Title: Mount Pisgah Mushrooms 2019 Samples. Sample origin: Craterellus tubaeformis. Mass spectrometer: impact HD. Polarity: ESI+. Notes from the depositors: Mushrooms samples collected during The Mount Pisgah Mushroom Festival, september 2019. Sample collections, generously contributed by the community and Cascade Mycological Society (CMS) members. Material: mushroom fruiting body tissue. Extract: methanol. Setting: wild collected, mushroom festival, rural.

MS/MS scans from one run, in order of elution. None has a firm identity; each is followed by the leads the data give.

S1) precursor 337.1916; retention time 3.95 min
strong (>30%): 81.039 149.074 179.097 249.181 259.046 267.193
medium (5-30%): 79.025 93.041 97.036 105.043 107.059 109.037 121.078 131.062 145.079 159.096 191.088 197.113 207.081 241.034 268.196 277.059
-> Ion formula probably C21H25N2O2+. Another ion of the same compound would help confirm this. Much of the strong signal is not assigned to this ion.

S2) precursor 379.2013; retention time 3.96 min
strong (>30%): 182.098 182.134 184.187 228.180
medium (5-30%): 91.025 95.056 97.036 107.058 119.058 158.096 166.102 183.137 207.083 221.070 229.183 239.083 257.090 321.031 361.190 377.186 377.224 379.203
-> Neutral losses: H2O to 361.190. Small ions: 158.096 C11H12N+. Formula: undetermined. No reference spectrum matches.

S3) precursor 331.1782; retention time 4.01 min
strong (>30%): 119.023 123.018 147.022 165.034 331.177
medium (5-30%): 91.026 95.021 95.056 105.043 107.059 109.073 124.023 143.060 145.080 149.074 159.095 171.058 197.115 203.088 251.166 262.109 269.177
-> Small ions: 143.060 C9H7N2+, 123.018 C5H3N2O2+. Formula: undetermined. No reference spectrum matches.

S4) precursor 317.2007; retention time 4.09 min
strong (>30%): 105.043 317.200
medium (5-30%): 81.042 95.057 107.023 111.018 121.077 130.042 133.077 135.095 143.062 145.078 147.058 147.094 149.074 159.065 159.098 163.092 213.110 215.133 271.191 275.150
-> Formula: undetermined. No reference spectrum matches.

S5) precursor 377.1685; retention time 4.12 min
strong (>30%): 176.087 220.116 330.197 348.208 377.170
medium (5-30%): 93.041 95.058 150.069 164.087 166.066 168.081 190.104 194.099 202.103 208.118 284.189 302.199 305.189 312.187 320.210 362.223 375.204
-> Formula: undetermined. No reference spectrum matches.

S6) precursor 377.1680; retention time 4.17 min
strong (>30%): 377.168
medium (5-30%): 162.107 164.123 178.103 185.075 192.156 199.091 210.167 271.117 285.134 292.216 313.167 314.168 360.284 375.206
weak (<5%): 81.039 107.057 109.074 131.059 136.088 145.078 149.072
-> Formula: undetermined. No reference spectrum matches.

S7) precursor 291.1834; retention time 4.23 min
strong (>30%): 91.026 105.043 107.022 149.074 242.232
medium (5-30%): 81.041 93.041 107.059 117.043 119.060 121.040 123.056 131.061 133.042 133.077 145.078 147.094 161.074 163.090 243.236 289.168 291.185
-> Small ions: 123.056 C6H7N2O+, 119.060 C7H7N2+. Formula: undetermined. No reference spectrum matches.

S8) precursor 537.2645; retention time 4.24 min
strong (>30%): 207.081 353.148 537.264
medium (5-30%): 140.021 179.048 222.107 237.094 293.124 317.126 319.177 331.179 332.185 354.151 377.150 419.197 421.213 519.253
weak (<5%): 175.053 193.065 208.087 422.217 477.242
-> Candidate ion formulas, none certain: C27H41N2O7S+ (score 0.33, explains 94%). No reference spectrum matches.

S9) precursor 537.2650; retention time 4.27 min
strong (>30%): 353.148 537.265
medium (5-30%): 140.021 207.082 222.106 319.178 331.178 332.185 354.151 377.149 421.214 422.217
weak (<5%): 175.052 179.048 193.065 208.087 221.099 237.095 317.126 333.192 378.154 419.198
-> Formula: undetermined. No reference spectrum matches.

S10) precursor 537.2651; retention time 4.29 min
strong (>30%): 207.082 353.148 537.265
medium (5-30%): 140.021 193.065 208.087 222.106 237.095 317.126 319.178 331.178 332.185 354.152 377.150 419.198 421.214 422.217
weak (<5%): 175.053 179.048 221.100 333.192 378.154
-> Formula: undetermined. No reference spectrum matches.

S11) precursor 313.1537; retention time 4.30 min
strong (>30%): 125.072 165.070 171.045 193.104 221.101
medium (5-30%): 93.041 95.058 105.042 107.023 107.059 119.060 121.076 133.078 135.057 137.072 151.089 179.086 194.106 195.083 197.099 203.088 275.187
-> Small ions: 125.072 C6H9N2O+, 121.076 C7H9N2+, 119.060 C7H7N2+. Formula: undetermined. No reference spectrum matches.

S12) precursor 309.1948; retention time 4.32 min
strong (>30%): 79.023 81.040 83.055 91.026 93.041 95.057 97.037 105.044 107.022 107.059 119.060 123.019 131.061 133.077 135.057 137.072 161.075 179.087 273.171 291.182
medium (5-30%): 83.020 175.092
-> Neutral losses: H2O to 291.182. Small ions: 131.061 C8H7N2+, 119.060 C7H7N2+. Formula: undetermined. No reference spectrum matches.

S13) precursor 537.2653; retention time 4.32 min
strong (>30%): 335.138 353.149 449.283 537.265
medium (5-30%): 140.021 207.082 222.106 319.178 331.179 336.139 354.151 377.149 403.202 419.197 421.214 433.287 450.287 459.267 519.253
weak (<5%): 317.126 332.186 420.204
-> Candidate ion formulas, none certain: C27H41N2O7S+ (score 0.14, explains 96%). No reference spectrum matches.

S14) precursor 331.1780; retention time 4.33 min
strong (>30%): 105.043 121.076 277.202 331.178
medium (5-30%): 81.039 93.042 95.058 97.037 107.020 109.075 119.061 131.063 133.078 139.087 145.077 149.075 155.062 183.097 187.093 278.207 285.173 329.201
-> Neutral losses: CH2O2 to 285.173. Small ions: 139.087 C7H11N2O+, 121.076 C7H9N2+, 109.075 C6H9N2+. Formula: undetermined. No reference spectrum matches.

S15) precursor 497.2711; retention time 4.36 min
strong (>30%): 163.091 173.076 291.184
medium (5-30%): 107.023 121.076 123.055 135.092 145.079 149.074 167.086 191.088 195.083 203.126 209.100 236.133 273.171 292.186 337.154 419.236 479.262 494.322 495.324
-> Small ions: 123.055 C6H7N2O+, 121.076 C7H9N2+. Formula: undetermined. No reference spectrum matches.

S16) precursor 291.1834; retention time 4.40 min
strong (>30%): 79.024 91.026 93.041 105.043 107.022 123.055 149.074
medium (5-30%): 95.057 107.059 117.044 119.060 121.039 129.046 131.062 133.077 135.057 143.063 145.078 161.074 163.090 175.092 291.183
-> Small ions: 123.055 C6H7N2O+, 119.060 C7H7N2+, 117.044 C7H5N2+. Formula: undetermined. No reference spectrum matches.

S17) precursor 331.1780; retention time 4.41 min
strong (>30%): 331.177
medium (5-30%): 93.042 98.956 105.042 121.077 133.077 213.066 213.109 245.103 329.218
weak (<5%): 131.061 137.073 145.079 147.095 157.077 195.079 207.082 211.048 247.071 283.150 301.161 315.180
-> Small ions: 131.061 C8H7N2+. Formula: undetermined. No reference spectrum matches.

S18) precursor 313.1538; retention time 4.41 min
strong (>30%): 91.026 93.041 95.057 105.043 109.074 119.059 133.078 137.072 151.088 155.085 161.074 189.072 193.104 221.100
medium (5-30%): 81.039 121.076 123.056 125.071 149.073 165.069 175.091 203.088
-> Small ions: 155.085 C12H11+, 121.076 C7H9N2+. Formula: undetermined. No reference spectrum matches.

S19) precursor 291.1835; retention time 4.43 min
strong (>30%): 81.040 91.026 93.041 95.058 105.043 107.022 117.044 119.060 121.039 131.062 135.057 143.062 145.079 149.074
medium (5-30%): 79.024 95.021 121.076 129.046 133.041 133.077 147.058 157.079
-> Small ions: 121.076 C7H9N2+, 119.060 C7H7N2+. Formula: undetermined. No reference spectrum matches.

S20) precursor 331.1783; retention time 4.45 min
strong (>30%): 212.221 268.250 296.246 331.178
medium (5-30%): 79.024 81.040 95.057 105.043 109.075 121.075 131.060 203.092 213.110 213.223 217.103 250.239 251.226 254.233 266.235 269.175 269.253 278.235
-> Small ions: 131.060 C8H7N2+, 121.075 C7H9N2+. Formula: undetermined. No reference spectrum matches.

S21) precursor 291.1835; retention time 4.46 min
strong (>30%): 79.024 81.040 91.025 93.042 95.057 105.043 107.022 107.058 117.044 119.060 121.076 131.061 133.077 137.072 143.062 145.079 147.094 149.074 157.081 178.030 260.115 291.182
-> Small ions: 131.061 C8H7N2+, 121.076 C7H9N2+, 119.060 C7H7N2+. Formula: undetermined. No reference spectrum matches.

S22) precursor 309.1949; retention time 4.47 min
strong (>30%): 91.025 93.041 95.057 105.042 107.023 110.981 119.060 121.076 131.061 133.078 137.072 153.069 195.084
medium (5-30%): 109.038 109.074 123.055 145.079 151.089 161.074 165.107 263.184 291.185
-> Small ions: 121.076 C7H9N2+, 119.060 C7H7N2+. Formula: undetermined. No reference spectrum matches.
